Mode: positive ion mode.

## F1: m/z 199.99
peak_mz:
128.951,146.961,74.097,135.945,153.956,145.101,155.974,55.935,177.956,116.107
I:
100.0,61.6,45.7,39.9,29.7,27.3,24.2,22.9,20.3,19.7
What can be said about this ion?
Likely iron adduct ion: FeC4H13O3Cl+. (p = 0.94). Elutes at 4.0 min.

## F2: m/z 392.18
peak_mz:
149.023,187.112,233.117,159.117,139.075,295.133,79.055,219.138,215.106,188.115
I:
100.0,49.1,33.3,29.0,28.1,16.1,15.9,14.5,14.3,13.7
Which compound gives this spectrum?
Low-mass fragments fit 159.117 C12H15+, 79.055 C6H7+. No confident formula. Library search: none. Elutes at 4.0 min.

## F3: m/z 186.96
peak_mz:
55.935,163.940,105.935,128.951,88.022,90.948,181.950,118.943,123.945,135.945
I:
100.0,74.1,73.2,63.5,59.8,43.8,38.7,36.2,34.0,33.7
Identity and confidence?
Reads as inorganic or metal-containing ion. (p = 0.80). Elutes at 4.1 min.

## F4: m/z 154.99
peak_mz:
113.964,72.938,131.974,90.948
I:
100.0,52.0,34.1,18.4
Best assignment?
Reads as inorganic or metal-containing ion. (p = 0.80). Elutes at 4.1 min.

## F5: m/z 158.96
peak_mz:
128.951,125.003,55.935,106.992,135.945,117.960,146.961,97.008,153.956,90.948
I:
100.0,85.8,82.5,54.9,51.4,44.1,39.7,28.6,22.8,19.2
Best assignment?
Reads as inorganic or metal-containing ion. (p = 0.80). Elutes at 4.1 min.

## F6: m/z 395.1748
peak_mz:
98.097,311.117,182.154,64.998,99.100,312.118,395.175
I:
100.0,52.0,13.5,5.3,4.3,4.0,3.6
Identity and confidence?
Low-mass fragments fit 98.097 C6H12N+. No confident formula. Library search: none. Elutes at 4.1 min.

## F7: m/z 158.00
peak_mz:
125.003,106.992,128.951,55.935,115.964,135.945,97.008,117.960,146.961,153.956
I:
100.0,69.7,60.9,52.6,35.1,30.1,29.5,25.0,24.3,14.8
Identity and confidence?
Reads as inorganic or metal-containing ion. (p = 0.80). Elutes at 4.1 min.

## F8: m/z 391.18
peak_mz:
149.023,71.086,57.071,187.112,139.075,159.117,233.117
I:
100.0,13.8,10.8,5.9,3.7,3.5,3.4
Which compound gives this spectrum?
Low-mass fragments fit 149.023 C8H5O3+, 71.086 C5H11+. No confident formula. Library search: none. Elutes at 4.1 min.

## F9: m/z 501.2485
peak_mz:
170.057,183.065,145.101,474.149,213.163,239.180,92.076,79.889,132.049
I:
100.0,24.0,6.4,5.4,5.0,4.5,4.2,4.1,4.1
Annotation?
Low-mass fragments fit 145.101 C11H13+. No confident formula. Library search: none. Elutes at 4.1 min.

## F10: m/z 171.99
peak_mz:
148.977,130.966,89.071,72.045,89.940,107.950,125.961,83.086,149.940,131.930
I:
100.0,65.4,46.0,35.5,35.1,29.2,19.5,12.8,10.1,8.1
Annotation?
Reads as inorganic or metal-containing ion. (p = 0.80). Elutes at 4.1 min.

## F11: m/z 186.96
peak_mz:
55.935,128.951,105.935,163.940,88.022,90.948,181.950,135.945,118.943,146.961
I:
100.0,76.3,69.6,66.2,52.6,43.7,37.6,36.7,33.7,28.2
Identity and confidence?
Reads as inorganic or metal-containing ion. (p = 0.80). Elutes at 4.1 min.

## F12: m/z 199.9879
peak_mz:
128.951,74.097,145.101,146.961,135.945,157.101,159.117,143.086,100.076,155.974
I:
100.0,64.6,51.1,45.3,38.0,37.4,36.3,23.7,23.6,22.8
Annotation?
Likely iron adduct ion: FeC5H8N2O3+. (p = 0.96). Elutes at 4.1 min.

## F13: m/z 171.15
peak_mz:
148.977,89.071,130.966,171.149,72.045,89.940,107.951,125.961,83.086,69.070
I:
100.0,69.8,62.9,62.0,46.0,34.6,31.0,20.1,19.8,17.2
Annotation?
Low-mass fragments fit 89.071 C3H9N2O+, 83.086 C6H11+, 72.045 C3H6NO+, 69.070 C5H9+. No confident formula. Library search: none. Elutes at 4.1 min.

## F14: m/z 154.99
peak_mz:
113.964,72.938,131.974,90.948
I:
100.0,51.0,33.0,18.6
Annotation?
Reads as inorganic or metal-containing ion. (p = 0.80). Elutes at 4.1 min.

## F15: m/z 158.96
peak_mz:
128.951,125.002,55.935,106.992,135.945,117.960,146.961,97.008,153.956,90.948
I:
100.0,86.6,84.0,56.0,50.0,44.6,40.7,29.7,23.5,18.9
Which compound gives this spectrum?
Reads as inorganic or metal-containing ion. (p = 0.80). Elutes at 4.1 min.

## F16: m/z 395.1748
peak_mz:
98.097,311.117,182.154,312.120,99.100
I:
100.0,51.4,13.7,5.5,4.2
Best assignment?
Low-mass fragments fit 98.097 C6H12N+. No confident formula. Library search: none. Elutes at 4.1 min.

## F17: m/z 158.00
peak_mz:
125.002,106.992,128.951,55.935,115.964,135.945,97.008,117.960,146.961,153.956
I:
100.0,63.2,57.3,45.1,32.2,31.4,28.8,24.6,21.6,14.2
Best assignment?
Reads as inorganic or metal-containing ion. (p = 0.80). Elutes at 4.1 min.

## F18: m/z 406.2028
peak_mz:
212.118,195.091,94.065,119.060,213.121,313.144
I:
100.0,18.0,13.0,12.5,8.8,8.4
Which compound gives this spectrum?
Low-mass fragments fit 119.060 C7H7N2+, 94.065 C6H8N+. No confident formula. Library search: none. Elutes at 4.1 min.

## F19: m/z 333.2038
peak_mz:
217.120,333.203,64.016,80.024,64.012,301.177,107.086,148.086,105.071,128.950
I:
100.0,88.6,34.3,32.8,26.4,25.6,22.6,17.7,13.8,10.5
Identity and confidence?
Low-mass fragments fit 107.086 C8H11+, 105.071 C8H9+. No confident formula. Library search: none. Elutes at 4.2 min.

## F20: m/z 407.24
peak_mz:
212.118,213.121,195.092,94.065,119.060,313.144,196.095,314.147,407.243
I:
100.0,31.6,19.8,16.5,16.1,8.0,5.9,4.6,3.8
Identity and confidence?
Low-mass fragments fit 119.060 C7H7N2+, 94.065 C6H8N+. No confident formula. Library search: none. Elutes at 4.2 min.

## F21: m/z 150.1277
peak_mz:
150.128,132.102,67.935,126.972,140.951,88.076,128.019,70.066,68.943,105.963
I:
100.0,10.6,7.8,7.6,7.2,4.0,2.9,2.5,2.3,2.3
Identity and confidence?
Low-mass fragments fit 70.066 C4H8N+. No confident formula. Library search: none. Elutes at 4.2 min.

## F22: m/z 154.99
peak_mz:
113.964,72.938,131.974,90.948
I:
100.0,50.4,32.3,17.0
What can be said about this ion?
Reads as inorganic or metal-containing ion. (p = 0.80). Elutes at 4.2 min.

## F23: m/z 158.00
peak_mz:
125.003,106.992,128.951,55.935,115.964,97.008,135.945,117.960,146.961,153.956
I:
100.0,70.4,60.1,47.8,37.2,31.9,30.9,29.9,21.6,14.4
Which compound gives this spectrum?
Reads as inorganic or metal-containing ion. (p = 0.80). Elutes at 4.2 min.

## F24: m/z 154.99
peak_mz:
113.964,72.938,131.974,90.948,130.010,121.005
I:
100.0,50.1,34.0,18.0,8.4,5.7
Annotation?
Reads as inorganic or metal-containing ion. (p = 0.80). Elutes at 4.2 min.

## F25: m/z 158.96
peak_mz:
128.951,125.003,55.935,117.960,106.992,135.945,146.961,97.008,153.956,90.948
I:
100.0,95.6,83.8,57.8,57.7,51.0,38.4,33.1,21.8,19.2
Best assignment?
Reads as inorganic or metal-containing ion. (p = 0.80). Elutes at 4.2 min.

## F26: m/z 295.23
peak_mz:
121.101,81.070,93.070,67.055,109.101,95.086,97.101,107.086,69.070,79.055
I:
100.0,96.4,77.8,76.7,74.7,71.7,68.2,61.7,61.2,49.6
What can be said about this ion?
Low-mass fragments fit 95.086 C7H11+, 93.070 C7H9+, 81.070 C6H9+, 79.055 C6H7+, 69.070 C5H9+, 67.055 C5H7+. No confident formula. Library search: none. Elutes at 4.2 min.

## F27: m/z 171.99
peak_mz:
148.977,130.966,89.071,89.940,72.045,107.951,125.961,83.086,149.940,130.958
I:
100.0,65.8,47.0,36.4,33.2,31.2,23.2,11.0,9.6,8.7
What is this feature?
Reads as inorganic or metal-containing ion. (p = 0.80). Elutes at 4.3 min.

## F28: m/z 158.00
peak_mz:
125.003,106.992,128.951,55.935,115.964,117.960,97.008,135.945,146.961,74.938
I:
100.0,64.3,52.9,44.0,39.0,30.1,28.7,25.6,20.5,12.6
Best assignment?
Reads as inorganic or metal-containing ion. (p = 0.80). Elutes at 4.3 min.

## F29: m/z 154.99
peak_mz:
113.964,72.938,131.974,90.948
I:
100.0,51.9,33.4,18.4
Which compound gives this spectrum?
Reads as inorganic or metal-containing ion. (p = 0.80). Elutes at 4.3 min.

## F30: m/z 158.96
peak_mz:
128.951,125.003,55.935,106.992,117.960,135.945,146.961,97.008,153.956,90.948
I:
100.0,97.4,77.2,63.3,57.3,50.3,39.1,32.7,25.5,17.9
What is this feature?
Reads as inorganic or metal-containing ion. (p = 0.80). Elutes at 4.3 min.

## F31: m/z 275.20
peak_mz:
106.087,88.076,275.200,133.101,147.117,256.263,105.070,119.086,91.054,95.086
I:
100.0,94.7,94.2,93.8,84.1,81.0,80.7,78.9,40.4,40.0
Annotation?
Low-mass fragments fit 147.117 C11H15+, 133.101 C10H13+, 119.086 C9H11+, 105.070 C8H9+, 95.086 C7H11+, 91.054 C7H7+. No confident formula. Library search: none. Elutes at 4.3 min.

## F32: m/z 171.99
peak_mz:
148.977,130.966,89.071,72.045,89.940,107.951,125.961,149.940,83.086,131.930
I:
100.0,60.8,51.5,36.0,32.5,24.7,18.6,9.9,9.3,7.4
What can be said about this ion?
Reads as inorganic or metal-containing ion. (p = 0.80). Elutes at 4.3 min.

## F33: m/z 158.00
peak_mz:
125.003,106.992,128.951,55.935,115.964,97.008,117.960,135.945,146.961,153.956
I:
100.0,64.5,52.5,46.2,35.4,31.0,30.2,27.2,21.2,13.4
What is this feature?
Reads as inorganic or metal-containing ion. (p = 0.80). Elutes at 4.3 min.

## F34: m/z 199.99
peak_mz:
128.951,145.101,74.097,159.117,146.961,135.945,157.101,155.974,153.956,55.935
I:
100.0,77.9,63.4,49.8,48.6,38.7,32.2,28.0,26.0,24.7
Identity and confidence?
Likely iron adduct ion: FeC4H13O3Cl+. A better scan would help confirm this. (p = 0.92). Elutes at 4.3 min.

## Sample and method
Source: Euphorbiaceae
Mass spectrometer: Q-Exactive Plus
Preparation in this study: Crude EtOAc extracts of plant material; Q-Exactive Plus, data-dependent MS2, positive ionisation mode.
Extract: ethyl acetate
Method: Q-Exactive Plus, ddMS2, positive mode
Setting: New Caledonia
Material: plant crude extract
Dataset: New Caledonian Euphorbiaceae part1
Keywords: euphorbiaceae, new-caledonia
